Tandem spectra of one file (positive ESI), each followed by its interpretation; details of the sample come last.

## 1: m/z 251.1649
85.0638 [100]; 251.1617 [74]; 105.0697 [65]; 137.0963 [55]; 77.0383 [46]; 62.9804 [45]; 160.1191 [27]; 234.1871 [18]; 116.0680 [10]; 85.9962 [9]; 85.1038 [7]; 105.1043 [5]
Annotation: Ranked ion formulas (unconfirmed): C15H23O3+ (52% of fragment height). Top candidate: [M+H]+ of C15H22O3. Under C15H23O3+: peaks explained: 137.0963 C9H13O+, 105.0697 C8H9+, 85.0638 C5H9O+, 77.0383 C6H5+. Retention 16.3 min.

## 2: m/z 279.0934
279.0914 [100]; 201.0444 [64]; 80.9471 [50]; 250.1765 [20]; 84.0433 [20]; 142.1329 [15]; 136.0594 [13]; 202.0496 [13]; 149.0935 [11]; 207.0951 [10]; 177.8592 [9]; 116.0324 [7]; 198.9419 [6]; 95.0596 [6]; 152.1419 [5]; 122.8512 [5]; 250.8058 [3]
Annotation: Ion formula probably C18H16OP+. Retention 16.4 min.

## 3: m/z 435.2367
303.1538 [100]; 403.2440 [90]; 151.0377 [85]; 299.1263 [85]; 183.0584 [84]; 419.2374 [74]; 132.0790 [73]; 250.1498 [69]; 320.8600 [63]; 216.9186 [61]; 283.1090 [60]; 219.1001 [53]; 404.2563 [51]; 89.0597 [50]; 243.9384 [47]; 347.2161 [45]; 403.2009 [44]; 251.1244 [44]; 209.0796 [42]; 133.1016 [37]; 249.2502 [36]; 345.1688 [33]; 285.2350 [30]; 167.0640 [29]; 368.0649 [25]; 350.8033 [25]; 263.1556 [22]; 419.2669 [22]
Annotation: Not annotated. Retention 16.4 min.

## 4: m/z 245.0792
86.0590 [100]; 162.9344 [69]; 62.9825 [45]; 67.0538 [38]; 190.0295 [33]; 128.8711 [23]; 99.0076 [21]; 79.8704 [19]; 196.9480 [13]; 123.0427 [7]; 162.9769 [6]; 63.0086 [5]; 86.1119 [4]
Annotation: Not annotated. Retention 16.6 min.

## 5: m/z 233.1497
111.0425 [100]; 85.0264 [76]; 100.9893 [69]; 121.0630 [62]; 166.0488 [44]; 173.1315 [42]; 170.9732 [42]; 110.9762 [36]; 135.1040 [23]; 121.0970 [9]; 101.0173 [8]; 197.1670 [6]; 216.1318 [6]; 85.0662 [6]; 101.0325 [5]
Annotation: No annotation. Retention 16.7 min.

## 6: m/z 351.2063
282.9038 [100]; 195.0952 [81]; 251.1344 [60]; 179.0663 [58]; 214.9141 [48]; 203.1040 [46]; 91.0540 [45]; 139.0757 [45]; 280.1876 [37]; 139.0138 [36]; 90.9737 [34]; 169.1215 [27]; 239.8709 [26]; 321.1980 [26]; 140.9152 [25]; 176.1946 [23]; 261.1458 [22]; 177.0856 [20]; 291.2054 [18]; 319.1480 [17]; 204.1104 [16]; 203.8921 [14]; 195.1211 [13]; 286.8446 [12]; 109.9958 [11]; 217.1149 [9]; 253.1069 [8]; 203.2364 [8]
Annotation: No confident match or formula. Retention 17.1 min.

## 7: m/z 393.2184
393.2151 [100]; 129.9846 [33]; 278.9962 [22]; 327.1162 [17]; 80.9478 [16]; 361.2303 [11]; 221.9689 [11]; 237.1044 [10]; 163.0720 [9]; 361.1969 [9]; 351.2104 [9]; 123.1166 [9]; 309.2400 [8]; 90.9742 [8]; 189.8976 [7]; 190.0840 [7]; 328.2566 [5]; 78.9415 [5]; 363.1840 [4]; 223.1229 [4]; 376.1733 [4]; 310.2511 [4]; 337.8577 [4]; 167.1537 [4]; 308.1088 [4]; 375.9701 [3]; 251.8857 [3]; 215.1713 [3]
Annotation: Unknown. Retention 17.1 min.

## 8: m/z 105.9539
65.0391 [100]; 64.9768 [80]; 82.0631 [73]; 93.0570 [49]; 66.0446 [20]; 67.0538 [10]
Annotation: Unknown. Retention 17.1 min.

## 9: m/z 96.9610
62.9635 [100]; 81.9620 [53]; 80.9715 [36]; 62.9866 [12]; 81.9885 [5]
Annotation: Likely inorganic or metal-containing ion. Retention 17.2 min.

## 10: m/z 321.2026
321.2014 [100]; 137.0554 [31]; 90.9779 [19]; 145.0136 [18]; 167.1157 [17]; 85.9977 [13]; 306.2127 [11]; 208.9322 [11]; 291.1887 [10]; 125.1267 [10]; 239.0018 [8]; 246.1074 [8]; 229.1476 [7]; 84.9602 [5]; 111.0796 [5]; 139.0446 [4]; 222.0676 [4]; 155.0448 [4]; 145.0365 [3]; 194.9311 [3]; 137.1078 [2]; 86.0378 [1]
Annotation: Unassigned. Retention 17.2 min.

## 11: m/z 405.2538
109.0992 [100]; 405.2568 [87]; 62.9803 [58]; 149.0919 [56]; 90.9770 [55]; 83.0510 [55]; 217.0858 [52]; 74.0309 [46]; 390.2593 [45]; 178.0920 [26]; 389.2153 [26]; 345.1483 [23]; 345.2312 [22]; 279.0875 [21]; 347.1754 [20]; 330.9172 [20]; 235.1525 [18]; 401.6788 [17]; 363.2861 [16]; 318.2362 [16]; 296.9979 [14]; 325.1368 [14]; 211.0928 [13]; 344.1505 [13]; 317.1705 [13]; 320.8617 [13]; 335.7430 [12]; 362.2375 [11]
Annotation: Losses from the precursor: C2H4O2 to 345.2312. Retention 17.3 min.

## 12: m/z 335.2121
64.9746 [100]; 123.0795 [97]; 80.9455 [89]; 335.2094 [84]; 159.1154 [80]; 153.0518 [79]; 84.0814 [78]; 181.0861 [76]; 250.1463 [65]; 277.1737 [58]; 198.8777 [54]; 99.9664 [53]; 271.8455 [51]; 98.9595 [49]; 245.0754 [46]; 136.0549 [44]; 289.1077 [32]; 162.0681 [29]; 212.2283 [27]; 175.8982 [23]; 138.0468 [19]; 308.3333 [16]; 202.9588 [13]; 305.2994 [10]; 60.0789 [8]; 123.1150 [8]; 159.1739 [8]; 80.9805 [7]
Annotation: No confident match or formula. Retention 17.8 min.

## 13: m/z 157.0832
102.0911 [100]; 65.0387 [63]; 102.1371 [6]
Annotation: Likely inorganic or metal-containing ion. This scan alone may not settle the call. Retention 18.1 min.

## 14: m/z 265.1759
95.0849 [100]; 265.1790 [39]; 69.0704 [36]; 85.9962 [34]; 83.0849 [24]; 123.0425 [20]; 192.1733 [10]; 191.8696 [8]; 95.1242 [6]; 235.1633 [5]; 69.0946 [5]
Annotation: No annotation. Retention 18.1 min.

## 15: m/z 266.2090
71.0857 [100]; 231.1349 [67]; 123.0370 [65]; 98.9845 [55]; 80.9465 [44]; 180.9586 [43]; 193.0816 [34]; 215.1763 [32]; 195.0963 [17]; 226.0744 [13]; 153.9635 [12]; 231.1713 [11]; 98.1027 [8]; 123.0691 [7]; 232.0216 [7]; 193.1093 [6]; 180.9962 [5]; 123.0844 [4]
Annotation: Losses from the precursor: H2O + NH3 to 231.1713. Retention 18.7 min.

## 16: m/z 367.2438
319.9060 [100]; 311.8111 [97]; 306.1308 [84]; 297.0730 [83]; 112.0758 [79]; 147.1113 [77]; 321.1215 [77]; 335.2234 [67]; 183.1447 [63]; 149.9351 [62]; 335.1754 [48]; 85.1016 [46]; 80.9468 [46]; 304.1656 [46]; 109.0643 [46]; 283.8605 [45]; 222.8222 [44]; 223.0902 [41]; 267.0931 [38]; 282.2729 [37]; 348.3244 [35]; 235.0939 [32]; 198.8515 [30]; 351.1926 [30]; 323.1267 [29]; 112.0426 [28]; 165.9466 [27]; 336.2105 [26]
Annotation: Unassigned. Retention 18.9 min.

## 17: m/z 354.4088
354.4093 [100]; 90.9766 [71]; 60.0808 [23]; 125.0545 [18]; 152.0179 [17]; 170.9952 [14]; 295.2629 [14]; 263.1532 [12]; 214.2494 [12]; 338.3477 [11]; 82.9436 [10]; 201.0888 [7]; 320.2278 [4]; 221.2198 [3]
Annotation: Composition C24H52N+; not identified further. This scan alone may not settle the call. Much of the strong signal is not assigned to this ion. Retention 19.5 min.

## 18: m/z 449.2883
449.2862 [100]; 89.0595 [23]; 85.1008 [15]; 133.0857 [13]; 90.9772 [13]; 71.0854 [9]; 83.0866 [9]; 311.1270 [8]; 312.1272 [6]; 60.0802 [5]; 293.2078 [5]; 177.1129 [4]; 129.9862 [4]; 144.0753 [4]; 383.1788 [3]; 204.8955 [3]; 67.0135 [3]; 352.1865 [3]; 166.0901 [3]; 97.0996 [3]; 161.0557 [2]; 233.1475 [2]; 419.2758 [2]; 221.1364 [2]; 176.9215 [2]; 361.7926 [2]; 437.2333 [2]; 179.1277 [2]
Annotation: No confident match or formula. Retention 19.9 min.

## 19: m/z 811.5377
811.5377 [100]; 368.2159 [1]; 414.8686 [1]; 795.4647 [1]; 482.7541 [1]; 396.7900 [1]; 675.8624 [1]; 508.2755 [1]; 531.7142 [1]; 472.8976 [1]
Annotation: Composition C39H80NaO15+; not identified further. Another ion of the same compound would help confirm this. Retention 20.1 min.

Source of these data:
Organism or sample type: Homo sapiens
Mass spectrometer: 6540 Q-TOF LC/MS
This injection: material: MAIT cells (CD161+ TCR Va7.2+), intracellular extract; time: 16 h; treatment: unstimulated control
Study: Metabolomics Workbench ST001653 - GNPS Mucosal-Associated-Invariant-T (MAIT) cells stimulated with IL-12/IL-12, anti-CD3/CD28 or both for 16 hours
